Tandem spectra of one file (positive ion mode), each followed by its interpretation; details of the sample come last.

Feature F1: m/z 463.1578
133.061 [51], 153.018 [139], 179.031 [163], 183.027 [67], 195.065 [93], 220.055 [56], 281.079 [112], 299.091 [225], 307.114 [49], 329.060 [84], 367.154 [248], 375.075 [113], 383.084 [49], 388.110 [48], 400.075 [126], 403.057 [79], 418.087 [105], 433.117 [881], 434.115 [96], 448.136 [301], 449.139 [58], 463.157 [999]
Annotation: Best ion formula, uncertain: C23H27O10+. (p = 0.56). RT 204 s.
Candidates for C23H26O10 [M+H]+, with the chance of each: Exoticin, COc1cc(-c2oc3c(OC)c(OC)c(OC)c(OC)c3c(=O)c2OC)cc(OC)c1OC: 0.39; Purpurascenin, COc1cc(OC)c(-c2oc3c(OC)c(OC)c(OC)c(OC)c3c(=O)c2OC)cc1OC: 0.07; other: 0.54

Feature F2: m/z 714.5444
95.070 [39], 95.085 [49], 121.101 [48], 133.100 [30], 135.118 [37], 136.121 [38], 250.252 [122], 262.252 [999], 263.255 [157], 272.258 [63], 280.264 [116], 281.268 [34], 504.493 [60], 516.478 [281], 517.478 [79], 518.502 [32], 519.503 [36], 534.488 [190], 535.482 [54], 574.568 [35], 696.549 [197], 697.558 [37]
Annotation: Best ion formula, uncertain: C40H76NO9+. A better scan would help confirm this. (p = 0.66). RT 324 s.

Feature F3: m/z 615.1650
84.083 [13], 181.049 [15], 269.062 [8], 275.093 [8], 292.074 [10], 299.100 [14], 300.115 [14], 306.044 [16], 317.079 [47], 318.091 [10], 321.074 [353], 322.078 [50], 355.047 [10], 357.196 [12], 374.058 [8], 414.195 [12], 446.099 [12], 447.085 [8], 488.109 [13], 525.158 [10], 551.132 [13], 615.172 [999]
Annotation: [M+Na]+ of C28H32O14; probably COc1ccc(-c2coc3c(OC)c(OC4OC(COC5OCC(O)(CO)C5O)C(O)C(O)C4O)ccc3c2=O)cc1 or a near isomer. Class: Isoflavonoids. (p = 0.89). RT 147 s.
Candidates for C28H32O14 [M+Na]+, with the chance of each: COc1ccc(-c2coc3c(OC)c(OC4OC(COC5OCC(O)(CO)C5O)C(O)C(O)C4O)ccc3c2=O)cc1: 0.89; other: 0.11

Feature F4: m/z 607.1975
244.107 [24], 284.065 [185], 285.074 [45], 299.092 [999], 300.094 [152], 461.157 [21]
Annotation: Best ion formula, uncertain: C29H35O14+. (p = 0.77). RT 147 s.

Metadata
Instrument: Maxis II HD Bruker q-TOF
Material: 5,7-dihydroxy-2-[4-hydroxy-3-methoxy-5-(3-methylbut-2-enyl)phenyl]-2,3-dihydrochromen-4-one
Run type: standard
Title: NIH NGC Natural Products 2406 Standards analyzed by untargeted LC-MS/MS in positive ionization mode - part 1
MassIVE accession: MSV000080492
